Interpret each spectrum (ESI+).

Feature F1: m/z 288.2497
107.083 7 C8H11+
119.022 8
120.086 8
121.100 8 C9H13+
123.071 8
136.078 9
169.159 22 C11H21O+
182.108 9
186.179 8
222.220 24 C15H28N+ loss of CH6O3
229.133 7
235.209 7
250.215 7
252.230 100 C16H30NO+ loss of 2 H2O
253.231 14
270.242 10 C16H32NO2+ loss of H2O
271.252 10
281.146 7
Best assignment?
Tentative composition C16H34NO3+. This scan alone may not settle the call. Eluted at 4.2 min.

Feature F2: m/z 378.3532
107.070 10 C4H11O3+
131.002 5
133.086 26
134.089 6
151.096 100 C6H15O4+
152.101 10
179.108 19
195.122 7
267.274 9
299.294 7 C19H39O2+ loss of C2H9NO2
337.104 11
337.169 12
338.104 7
339.183 22
355.194 6
357.197 7
361.331 69 C21H45O4+ loss of NH3
362.333 10
Identity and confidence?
Ion C21H48NO4+, likely [M+NH4]+ of C21H44O4; structure open. This scan alone may not settle the call. Eluted at 7.7 min.
Structure candidates for C21H44O4 [M+NH4]+, most likely first: 2-[2-(2-pentadecoxyethoxy)ethoxy]ethanol, CCCCCCCCCCCCCCCOCCOCCOCCO, p=0.17; CC(C)CCCCCCCCCCCCOCCOCCOCCO (in silico), p=0.03; none of these, p=0.80

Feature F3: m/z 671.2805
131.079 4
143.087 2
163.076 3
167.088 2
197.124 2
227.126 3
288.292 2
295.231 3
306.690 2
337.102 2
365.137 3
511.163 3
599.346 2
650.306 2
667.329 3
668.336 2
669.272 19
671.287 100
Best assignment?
Tentative composition C30H48NaO15+. Another ion of the same compound would help confirm this. Eluted at 4.8 min.

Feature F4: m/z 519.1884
99.001 8
105.070 9 C8H9+
125.092 8 C6H14NaO+
151.072 10
157.096 12
185.104 10
241.141 8
251.120 10 C9H19N2O6+
252.181 8 C11H26NO5+
261.109 11
279.118 10
365.128 8
422.144 9
463.273 8
486.227 8
495.300 9
501.269 12
519.196 100 C23H32N2NaO10+ precursor
Annotation?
Tentative composition C23H32N2NaO10+. Another ion of the same compound would help confirm this. Eluted at 3.9 min.

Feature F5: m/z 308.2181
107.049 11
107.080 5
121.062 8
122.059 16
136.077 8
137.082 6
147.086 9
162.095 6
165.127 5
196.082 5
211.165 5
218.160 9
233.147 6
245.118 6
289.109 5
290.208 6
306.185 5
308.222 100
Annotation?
Tentative composition C18H30NO3+. This scan alone may not settle the call. Eluted at 3.6 min.

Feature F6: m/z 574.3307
121.026 9 C7H5O2+
149.023 100 C8H5O3+
150.026 15
205.085 55 C12H13O3+
206.089 8
227.128 4
245.134 3
279.158 58 C16H23O4+
280.162 11
301.139 13 C18H21O4+
365.137 3
371.242 12 C20H35O6+
385.260 3
415.233 6
539.323 4
541.334 9
542.345 6
571.380 3
What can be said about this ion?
Tentative composition C32H48NO8+. Another ion of the same compound would help confirm this. Eluted at 6.3 min.

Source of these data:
Organism: Homo sapiens
Acquired on: maXis
Material: skin swab
Project: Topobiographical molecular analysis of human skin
